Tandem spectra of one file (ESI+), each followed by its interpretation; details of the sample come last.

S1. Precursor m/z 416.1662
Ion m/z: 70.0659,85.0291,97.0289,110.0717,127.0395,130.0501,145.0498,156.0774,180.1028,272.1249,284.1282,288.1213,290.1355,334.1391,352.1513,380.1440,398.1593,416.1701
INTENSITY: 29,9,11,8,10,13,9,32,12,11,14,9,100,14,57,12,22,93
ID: Ion formula probably C17H26N3O9+. (p = 0.72). Observed at 3.0 min.
Fragment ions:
m/z 416.1701 precursor
m/z 352.1513 C16H22N3O6+ loss of CH2O2 + H2O
m/z 334.1391 C13H22N2O8+•
m/z 290.1355 C11H20N3O6+
m/z 272.1249 C11H18N3O5+
m/z 180.1028 C10H14NO2+
m/z 156.0774 C6H10N3O2+
m/z 145.0498 C6H9O4+
m/z 130.0501 C5H8NO3+
m/z 127.0395 C6H7O3+
m/z 110.0717 C5H8N3+
m/z 97.0289 C5H5O2+
m/z 85.0291 C4H5O2+
m/z 70.0659 C4H8N+

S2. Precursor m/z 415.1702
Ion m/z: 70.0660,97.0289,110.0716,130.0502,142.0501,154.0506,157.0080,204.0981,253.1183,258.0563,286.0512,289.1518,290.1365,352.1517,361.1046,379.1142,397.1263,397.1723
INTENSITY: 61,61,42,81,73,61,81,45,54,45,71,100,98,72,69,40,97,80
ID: Losses from the precursor: C6H10O5 to 253.1183. Fragments with one fitting formula: 154.0506 C7H8NO3+, 142.0501 C6H8NO3+, 130.0502 C5H8NO3+, 110.0716 C5H8N3+, 97.0289 C5H5O2+, 70.0660 C4H8N+. Possible markers: 110.0716 (histidine immonium), 70.0660 (proline immonium). Formula: undetermined. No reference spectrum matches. Observed at 3.0 min.

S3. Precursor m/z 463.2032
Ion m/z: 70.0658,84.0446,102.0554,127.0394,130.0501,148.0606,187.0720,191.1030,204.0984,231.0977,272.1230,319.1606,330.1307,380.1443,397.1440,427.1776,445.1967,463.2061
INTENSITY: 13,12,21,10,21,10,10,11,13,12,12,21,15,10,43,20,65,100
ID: Fragments with one fitting formula: 130.0501 C5H8NO3+, 127.0394 C6H7O3+, 102.0554 C4H8NO2+, 84.0446 C4H6NO+, 70.0658 C4H8N+. Possible markers: 84.0446 (glutamate or glutamine fragment), 70.0658 (proline immonium). Formula: undetermined. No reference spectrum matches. Observed at 3.0 min.

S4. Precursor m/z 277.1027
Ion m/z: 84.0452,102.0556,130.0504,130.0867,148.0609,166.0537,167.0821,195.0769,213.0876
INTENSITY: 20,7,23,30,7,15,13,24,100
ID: [M+H]+ of C10H16N2O7; a weak lead is .gamma.-Glutamyl-L-glutamic Acid, NC(CCC(=O)NC(CCC(=O)O)C(=O)O)C(=O)O or something close to it. (p = 0.55). Observed at 3.0 min.
Fragment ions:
m/z 213.0876 C9H13N2O4+ loss of CH2O2 + H2O
m/z 195.0769 C9H11N2O3+ loss of CH6O4
m/z 167.0821 C8H11N2O2+
m/z 148.0609 C5H10NO4+
m/z 130.0867 C6H12NO2+
m/z 130.0504 C5H8NO3+
m/z 102.0556 C4H8NO2+
m/z 84.0452 C4H6NO+

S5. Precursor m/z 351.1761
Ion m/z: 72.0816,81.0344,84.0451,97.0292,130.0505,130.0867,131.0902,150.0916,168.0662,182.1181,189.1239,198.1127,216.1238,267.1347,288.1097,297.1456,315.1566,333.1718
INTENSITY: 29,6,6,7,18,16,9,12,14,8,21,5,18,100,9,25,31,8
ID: Likely formula C14H26N2O8 ([M+H]+, ion C14H27N2O8+). (p = 0.85). Observed at 3.0 min.
Fragment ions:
m/z 315.1566 C14H23N2O6+ loss of 2 H2O
m/z 297.1456 C14H21N2O5+ loss of 3 H2O
m/z 288.1097 C12H18NO7+ loss of C2H9NO
m/z 267.1347 C13H19N2O4+ loss of CH8O4
m/z 216.1238 C10H18NO4+
m/z 198.1127 C10H16NO3+
m/z 189.1239 C8H17N2O3+
m/z 182.1181 C10H16NO2+
m/z 168.0662 C8H10NO3+
m/z 150.0916 C9H12NO+
m/z 130.0867 C6H12NO2+
m/z 130.0505 C5H8NO3+
m/z 97.0292 C5H5O2+
m/z 84.0451 C4H6NO+
m/z 81.0344 C5H5O+
m/z 72.0816 C4H10N+

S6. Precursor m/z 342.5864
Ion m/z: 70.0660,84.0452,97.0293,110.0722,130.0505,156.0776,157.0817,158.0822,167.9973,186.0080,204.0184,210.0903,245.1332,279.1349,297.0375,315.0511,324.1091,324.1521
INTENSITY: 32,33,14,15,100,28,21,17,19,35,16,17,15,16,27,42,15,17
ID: Fragments with one fitting formula: 130.0505 C5H8NO3+, 97.0293 C5H5O2+, 84.0452 C4H6NO+, 70.0660 C4H8N+. Possible markers: 84.0452 (glutamate or glutamine fragment), 70.0660 (proline immonium). Formula: undetermined. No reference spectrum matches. Observed at 3.0 min.

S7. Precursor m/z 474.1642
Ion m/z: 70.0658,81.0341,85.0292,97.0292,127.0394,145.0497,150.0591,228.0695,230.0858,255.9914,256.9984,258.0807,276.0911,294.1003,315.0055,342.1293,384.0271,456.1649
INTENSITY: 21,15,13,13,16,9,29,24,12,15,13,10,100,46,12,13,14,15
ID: Likely formula C17H31NO12S ([M+H]+, ion C17H32NO12S+). (p = 0.84). Observed at 3.0 min.
Fragment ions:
m/z 276.0911 C11H18NO5S+
m/z 258.0807 C11H16NO4S+
m/z 256.9984 C6H9O9S+
m/z 255.9914 C9H6NO6S+
m/z 230.0858 C10H16NO3S+
m/z 228.0695 C10H14NO3S+
m/z 150.0591 C5H12NO2S+
m/z 145.0497 C6H9O4+
m/z 127.0394 C6H7O3+
m/z 97.0292 C5H5O2+
m/z 85.0292 C4H5O2+
m/z 81.0341 C5H5O+
m/z 70.0658 C4H8N+

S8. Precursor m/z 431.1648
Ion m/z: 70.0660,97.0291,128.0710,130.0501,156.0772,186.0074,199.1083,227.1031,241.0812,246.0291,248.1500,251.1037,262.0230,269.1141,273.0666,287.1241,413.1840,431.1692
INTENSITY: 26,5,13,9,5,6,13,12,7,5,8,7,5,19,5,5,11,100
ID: Losses from the precursor: C6H10O5 to 269.1141, C6H12O6 to 251.1037. Fragments with one fitting formula: 156.0772 C6H10N3O2+, 130.0501 C5H8NO3+, 128.0710 C6H10NO2+, 97.0291 C5H5O2+, 70.0660 C4H8N+. Possible markers: 70.0660 (proline immonium). Formula: undetermined. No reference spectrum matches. Observed at 3.0 min.

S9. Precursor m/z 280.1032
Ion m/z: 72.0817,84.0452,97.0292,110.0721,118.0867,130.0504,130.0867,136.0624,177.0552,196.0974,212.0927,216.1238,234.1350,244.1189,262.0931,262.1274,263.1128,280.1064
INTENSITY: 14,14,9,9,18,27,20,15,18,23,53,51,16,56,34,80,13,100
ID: Losses from the precursor: H2O to 262.0931. Fragments with one fitting formula: 136.0624 C5H6N5+, 130.0867 C6H12NO2+, 130.0504 C5H8NO3+, 118.0867 C5H12NO2+, 110.0721 C5H8N3+, 97.0292 C5H5O2+, 84.0452 C4H6NO+, 72.0817 C4H10N+. Possible markers: 136.0624 (protonated adenine), 84.0452 (glutamate or glutamine fragment). Formula: undetermined. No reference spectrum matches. Observed at 3.0 min.

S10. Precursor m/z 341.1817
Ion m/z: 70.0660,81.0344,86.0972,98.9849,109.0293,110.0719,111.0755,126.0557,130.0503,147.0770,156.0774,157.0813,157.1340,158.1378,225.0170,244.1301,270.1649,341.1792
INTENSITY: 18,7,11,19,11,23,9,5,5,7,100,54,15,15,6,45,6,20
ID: Fragments with one fitting formula: 157.1340 C8H17N2O+, 156.0774 C6H10N3O2+, 147.0770 C5H11N2O3+, 110.0719 C5H8N3+, 109.0293 C6H5O2+, 86.0972 C5H12N+, 81.0344 C5H5O+, 70.0660 C4H8N+. Possible markers: 110.0719 (histidine immonium), 70.0660 (proline immonium). Formula: undetermined. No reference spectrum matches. Observed at 3.0 min.

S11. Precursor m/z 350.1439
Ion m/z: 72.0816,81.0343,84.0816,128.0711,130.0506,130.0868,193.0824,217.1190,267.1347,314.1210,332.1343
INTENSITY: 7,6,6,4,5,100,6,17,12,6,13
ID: Ion formula probably C14H24NO9+. This ion alone may not settle the call. (p = 0.55). Observed at 3.0 min.
Fragment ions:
m/z 332.1343 C14H22NO8+ loss of H2O
m/z 130.0868 C6H12NO2+
m/z 130.0506 C5H8NO3+
m/z 128.0711 C6H10NO2+
m/z 84.0816 C5H10N+
m/z 81.0343 C5H5O+
m/z 72.0816 C4H10N+

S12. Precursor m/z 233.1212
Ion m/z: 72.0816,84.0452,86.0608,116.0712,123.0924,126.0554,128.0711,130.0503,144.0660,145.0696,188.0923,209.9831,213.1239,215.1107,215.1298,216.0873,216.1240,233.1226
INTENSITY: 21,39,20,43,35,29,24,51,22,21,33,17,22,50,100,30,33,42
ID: Ion formula probably C10H18NO5+. What was isolated is the M+1 isotope of that ion. (p = 0.72). Observed at 3.0 min.

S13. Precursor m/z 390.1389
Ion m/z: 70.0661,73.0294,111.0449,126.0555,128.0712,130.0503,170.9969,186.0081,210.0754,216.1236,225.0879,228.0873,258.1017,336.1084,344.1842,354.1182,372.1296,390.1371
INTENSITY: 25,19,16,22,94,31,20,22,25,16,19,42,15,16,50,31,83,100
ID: Losses from the precursor: H2O to 372.1296, 3 H2O to 336.1084, C6H10O5 to 228.0873. Fragments with one fitting formula: 130.0503 C5H8NO3+, 128.0712 C6H10NO2+, 126.0555 C6H8NO2+, 111.0449 C6H7O2+, 70.0661 C4H8N+. Possible markers: 70.0661 (proline immonium). Formula: undetermined. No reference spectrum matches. Observed at 3.0 min.

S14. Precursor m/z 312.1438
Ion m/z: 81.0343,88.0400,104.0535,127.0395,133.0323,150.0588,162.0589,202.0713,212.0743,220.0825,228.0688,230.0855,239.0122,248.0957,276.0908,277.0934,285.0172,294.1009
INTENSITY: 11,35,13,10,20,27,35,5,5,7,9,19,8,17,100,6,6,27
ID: Fragments with one fitting formula: 127.0395 C6H7O3+, 88.0400 C3H6NO2+, 81.0343 C5H5O+. Formula: undetermined. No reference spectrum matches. Observed at 3.0 min.

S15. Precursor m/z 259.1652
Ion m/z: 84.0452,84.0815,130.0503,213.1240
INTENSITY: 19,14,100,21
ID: Likely formula C12H22N2O4 ([M+H]+, ion C12H23N2O4+). (p = 0.73). Observed at 3.0 min.
Fragment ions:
m/z 213.1240 C10H17N2O3+ loss of C2H6O
m/z 130.0503 C5H8NO3+
m/z 84.0815 C5H10N+
m/z 84.0452 C4H6NO+

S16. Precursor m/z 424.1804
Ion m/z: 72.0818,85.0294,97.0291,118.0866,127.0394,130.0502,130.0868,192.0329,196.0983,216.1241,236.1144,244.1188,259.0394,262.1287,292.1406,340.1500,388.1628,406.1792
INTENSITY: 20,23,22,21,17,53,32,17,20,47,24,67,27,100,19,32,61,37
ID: Likely formula C17H29NO11 ([M+H]+, ion C17H30NO11+). (p = 0.79). Observed at 3.0 min.
Fragment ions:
m/z 388.1628 C17H26NO9+ loss of 2 H2O
m/z 292.1406 C12H22NO7+
m/z 262.1287 C11H20NO6+
m/z 244.1188 C11H18NO5+
m/z 236.1144 C9H18NO6+
m/z 216.1241 C10H18NO4+
m/z 196.0983 C10H14NO3+
m/z 130.0868 C6H12NO2+
m/z 130.0502 C5H8NO3+
m/z 127.0394 C6H7O3+
m/z 118.0866 C5H12NO2+
m/z 97.0291 C5H5O2+
m/z 85.0294 C4H5O2+
m/z 72.0818 C4H10N+

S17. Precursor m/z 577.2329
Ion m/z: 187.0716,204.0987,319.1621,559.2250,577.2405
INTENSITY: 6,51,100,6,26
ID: Ranked ion formulas (unconfirmed): C27H37N4O8S+, score 0.14. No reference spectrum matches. Observed at 3.0 min.

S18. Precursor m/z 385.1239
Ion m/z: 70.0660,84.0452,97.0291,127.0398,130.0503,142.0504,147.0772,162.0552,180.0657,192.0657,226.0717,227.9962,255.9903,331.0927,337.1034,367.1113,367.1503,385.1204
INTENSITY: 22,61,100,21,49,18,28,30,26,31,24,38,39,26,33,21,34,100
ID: Ranked ion formulas (unconfirmed): C16H21N2O9+, score 0.80. The first would be C16H20N2O9 as [M+H]+. Under C16H21N2O9+: fragments: 337.1034 C15H17N2O7+, 331.0927 C16H15N2O6+, 226.0717 C10H12NO5+, 192.0657 C10H10NO3+, 180.0657 C9H10NO3+, 162.0552 C9H8NO2+, 147.0772 C5H11N2O3+, 142.0504 C6H8NO3+, 130.0503 C5H8NO3+, 127.0398 C6H7O3+, 97.0291 C5H5O2+, 84.0452 C4H6NO+, 70.0660 C4H8N+. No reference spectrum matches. Observed at 3.0 min.

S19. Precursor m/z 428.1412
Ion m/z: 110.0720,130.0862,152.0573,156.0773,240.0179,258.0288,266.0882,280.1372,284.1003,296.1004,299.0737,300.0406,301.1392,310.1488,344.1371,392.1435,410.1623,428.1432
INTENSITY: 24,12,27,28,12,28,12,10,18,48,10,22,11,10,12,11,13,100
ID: Losses from the precursor: C5H8O4 to 296.1004. Fragments with one fitting formula: 156.0773 C6H10N3O2+, 110.0720 C5H8N3+. Possible markers: 110.0720 (histidine immonium). Formula: undetermined. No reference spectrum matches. Observed at 3.0 min.

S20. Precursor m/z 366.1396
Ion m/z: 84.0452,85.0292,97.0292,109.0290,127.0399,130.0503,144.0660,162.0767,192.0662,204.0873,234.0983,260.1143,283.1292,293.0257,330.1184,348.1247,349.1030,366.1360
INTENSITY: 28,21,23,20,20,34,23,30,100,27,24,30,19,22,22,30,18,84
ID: Losses from the precursor: C5H8O4 to 234.0983, C6H10O5 to 204.0873. Fragments with one fitting formula: 144.0660 C6H10NO3+, 130.0503 C5H8NO3+, 127.0399 C6H7O3+, 109.0290 C6H5O2+, 97.0292 C5H5O2+, 85.0292 C4H5O2+, 84.0452 C4H6NO+. Possible markers: 84.0452 (glutamate or glutamine fragment). Formula: undetermined. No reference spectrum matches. Observed at 3.0 min.

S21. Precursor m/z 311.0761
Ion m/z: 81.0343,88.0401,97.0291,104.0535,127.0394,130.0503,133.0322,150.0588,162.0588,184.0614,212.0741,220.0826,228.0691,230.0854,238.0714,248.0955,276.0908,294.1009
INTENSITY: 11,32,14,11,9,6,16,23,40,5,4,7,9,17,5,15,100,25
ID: Fragments with one fitting formula: 130.0503 C5H8NO3+, 127.0394 C6H7O3+, 97.0291 C5H5O2+, 88.0401 C3H6NO2+, 81.0343 C5H5O+. Formula: undetermined. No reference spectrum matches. Observed at 3.0 min.

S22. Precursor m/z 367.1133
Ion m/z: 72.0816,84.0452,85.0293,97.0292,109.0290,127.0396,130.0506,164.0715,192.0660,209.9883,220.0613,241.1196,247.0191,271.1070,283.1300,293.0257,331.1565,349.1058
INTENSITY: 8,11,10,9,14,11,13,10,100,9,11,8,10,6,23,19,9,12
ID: Ranked ion formulas (unconfirmed): C16H19N2O8+, score 0.86. The first would be C16H18N2O8 as [M+H]+. Under C16H19N2O8+: fragment formulas: 349.1058 C16H17N2O7+, 283.1300 C13H19N2O5+, 220.0613 C11H10NO4+, 192.0660 C10H10NO3+, 164.0715 C9H10NO2+, 130.0506 C5H8NO3+, 127.0396 C6H7O3+, 109.0290 C6H5O2+, 97.0292 C5H5O2+, 85.0293 C4H5O2+, 84.0452 C4H6NO+, 72.0816 C4H10N+. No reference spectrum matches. Observed at 3.0 min.

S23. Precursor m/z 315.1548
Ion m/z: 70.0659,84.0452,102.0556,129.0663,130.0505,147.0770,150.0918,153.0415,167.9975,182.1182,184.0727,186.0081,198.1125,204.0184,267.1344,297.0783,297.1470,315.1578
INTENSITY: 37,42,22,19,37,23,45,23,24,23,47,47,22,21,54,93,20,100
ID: Fragments with one fitting formula: 150.0918 C9H12NO+, 147.0770 C5H11N2O3+, 130.0505 C5H8NO3+, 129.0663 C5H9N2O2+, 102.0556 C4H8NO2+, 84.0452 C4H6NO+, 70.0659 C4H8N+. Possible markers: 84.0452 (glutamate or glutamine fragment), 70.0659 (proline immonium). Formula: undetermined. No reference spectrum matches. Observed at 3.0 min.

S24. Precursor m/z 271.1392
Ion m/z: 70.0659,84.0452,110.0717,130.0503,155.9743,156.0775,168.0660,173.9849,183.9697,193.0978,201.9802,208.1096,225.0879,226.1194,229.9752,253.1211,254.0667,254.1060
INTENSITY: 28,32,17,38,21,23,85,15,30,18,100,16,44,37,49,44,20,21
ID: Losses from the precursor: CH3NO to 226.1194. Fragments with one fitting formula: 168.0660 C8H10NO3+, 156.0775 C6H10N3O2+, 130.0503 C5H8NO3+, 110.0717 C5H8N3+, 84.0452 C4H6NO+, 70.0659 C4H8N+. Possible markers: 110.0717 (histidine immonium), 84.0452 (glutamate or glutamine fragment), 70.0659 (proline immonium). Formula: undetermined. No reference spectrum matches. Observed at 3.0 min.

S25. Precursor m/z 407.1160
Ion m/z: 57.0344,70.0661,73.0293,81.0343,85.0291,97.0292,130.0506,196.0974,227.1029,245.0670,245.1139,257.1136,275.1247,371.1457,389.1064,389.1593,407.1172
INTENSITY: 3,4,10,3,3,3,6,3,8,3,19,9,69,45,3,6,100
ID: Ion formula probably C14H24NaO12+. This ion alone may not settle the call. Observed at 3.0 min.

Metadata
Source given for the study: cereal vinegar sediment (food)
MS platform: Q Exactive HF-X
Preparation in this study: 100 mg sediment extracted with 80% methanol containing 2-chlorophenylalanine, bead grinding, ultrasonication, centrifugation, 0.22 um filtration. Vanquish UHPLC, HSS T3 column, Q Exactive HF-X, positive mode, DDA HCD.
Sample metadata: extract: 80% methanol; method: positive mode, HSS T3, Q Exactive HF-X; material: cereal vinegar sediment
Data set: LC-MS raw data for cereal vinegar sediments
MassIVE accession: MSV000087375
